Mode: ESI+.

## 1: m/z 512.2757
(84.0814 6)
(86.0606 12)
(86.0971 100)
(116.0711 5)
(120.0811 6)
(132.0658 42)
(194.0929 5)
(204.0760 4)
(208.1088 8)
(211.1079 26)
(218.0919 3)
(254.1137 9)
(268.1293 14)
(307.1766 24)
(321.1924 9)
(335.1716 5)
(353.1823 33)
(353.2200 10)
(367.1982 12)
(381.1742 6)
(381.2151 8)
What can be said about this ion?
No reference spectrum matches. Formula: undetermined. Small ions: 132.0658 C5H10NO3+, 120.0811 C8H10N+, 86.0971 C5H12N+, 86.0606 C4H8NO+, 84.0814 C5H10N+. Often a marker: 86.0971 (leucine or isoleucine immonium); isomers are possible. Retention 229 s.

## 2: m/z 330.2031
(86.0970 14) <C5H12N+>
(140.1071 5) <C8H14NO+>
(144.1020 7) <C7H14NO2+>
(155.1180 6) <C8H15N2O+>
(186.1127 3)
(199.1079 3)
(211.1805 3)
(239.1755 15) <C13H23N2O2+ loss of C2H5NO3>
(241.1550 3)
(285.1810 100) <C14H25N2O4+ loss of CH3NO>
(313.1761 4)
(330.2039 3) <C15H28N3O5+ precursor>
Which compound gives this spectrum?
Tentative composition C15H28N3O5+. A better scan would help confirm this. Retention 229 s.

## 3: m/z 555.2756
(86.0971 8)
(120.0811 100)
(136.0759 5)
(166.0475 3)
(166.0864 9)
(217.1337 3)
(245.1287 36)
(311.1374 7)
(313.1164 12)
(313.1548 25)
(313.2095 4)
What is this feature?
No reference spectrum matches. Formula: undetermined. Small ions: 120.0811 C8H10N+, 86.0971 C5H12N+. Often a marker: 120.0811 (phenylalanine immonium); isomers are possible. Retention 226 s.

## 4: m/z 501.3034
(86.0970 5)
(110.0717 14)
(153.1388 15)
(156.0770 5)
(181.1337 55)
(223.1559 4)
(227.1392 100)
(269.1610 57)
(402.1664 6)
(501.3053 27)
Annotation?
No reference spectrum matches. Tentative formulas, best first: C22H41N6O7+, score 0.18. Small ions: 153.1388 C9H17N2+, 110.0717 C5H8N3+, 86.0970 C5H12N+. Retention 228 s.

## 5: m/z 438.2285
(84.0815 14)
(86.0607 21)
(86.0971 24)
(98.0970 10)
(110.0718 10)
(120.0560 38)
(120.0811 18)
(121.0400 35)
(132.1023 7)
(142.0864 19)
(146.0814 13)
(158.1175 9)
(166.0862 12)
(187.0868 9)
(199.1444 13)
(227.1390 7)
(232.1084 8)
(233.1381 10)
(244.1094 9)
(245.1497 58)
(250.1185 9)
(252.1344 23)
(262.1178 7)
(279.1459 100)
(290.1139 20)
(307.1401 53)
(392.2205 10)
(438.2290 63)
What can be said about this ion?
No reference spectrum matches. Formula: undetermined. Small ions: 158.1175 C8H16NO2+, 146.0814 C6H12NO3+, 142.0864 C7H12NO2+, 132.1023 C6H14NO2+, 120.0811 C8H10N+, 120.0560 C6H6N3+, 98.0970 C6H12N+, 86.0971 C5H12N+, 86.0607 C4H8NO+, 84.0815 C5H10N+. Often a marker: 120.0811 (phenylalanine immonium), 86.0971 (leucine or isoleucine immonium); isomers are possible. Retention 225 s.

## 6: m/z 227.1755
(86.0607 9) <C4H8NO+>
(86.0970 100) <C5H12N+>
(114.0552 5) <C5H8NO2+>
(114.0916 11) <C6H12NO+>
(153.1386 3)
(154.1590 16) <C10H20N+ loss of C2H3NO2>
(181.1335 6) <C10H17N2O+ loss of C2H6O>
(182.1539 13) <C11H20NO+ loss of CH3NO>
(199.1805 9) <C11H23N2O+ loss of CO>
(227.1725 44)
Annotation?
Likely formula C12H22N2O2 ([M+H]+, ion C12H23N2O2+). Retention 228 s.
Ranked candidates for C12H22N2O2 [M+H]+: Cyclo(L-leucyl-leucyl), CC(C)CC1NC(=O)C(CC(C)C)NC1=O (0.42); Cyclo-(Leu-Ile), CCC(C)C1N=C(O)C(CC(C)C)N=C1O (0.10); cyclo(L-isoleucyl-isoleucyl), CCC(C)C1NC(=O)C(C(C)CC)NC1=O (0.06); other (0.42)

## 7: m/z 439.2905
(82.0658 12) <C5H8N+>
(84.0814 31) <C5H10N+>
(86.0970 58) <C5H12N+>
(98.0606 13) <C5H8NO+>
(126.0552 11) <C6H8NO2+>
(154.1592 7) <C10H20N+>
(168.1385 4) <C10H18NO+>
(181.1337 33) <C10H17N2O+>
(182.1542 9) <C11H20NO+>
(183.1494 37) <C10H19N2O+>
(185.1650 5) <C10H21N2O+>
(191.1180 6) <C11H15N2O+>
(195.1130 8) <C10H15N2O2+>
(199.1808 7) <C11H23N2O+>
(209.1287 46) <C11H17N2O2+>
(211.1443 34) <C11H19N2O2+>
(213.1599 39) <C11H21N2O2+>
(227.1391 6) <C11H19N2O3+>
(227.1755 100) <C12H23N2O2+>
(229.1549 94) <C11H21N2O3+>
(235.1804 7) <C14H23N2O+>
(280.2020 51) <C15H26N3O2+>
(290.1864 13) <C16H24N3O2+>
(308.1967 25) <C16H26N3O3+>
(326.2076 74) <C16H28N3O4+>
(393.2158 4)
(421.2835 6)
(439.2905 96) <C22H39N4O5+ precursor>
What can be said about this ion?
Likely formula C22H38N4O5 ([M+H]+, ion C22H39N4O5+). A better scan would help confirm this. Retention 228 s.

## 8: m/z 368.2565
(84.0814 5) <C5H10N+>
(86.0970 7) <C5H12N+>
(96.0813 33) <C6H10N+>
(112.1124 22) <C7H14N+>
(124.0760 46) <C7H10NO+>
(126.0916 7) <C7H12NO+>
(136.0759 3) <C8H10NO+>
(140.0706 2)
(152.1071 3) <C9H14NO+>
(181.1703 3)
(192.1385 10) <C12H18NO+>
(209.0384 2)
(209.1650 72) <C12H21N2O+>
(237.1600 14) <C13H21N2O2+>
(238.1438 5) <C13H20NO3+>
(255.1703 18) <C13H23N2O3+>
(258.1432 3)
(271.2017 14) <C14H27N2O3+ loss of C5H7NO>
(281.1412 3)
(304.1466 3)
(322.2489 7) <C18H32N3O2+ loss of CH2O2>
(351.2281 39) <C19H31N2O4+ loss of NH3>
(368.2552 100) <C19H34N3O4+ precursor>
Which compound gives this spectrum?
Tentative composition C19H34N3O4+. Retention 224 s.

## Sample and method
Sample origin: Alteromonas
Instrument: Q Exactive
Genotype: wild type
Extract: PPL SPE, not acidified
Medium: iron-supplemented medium
Title: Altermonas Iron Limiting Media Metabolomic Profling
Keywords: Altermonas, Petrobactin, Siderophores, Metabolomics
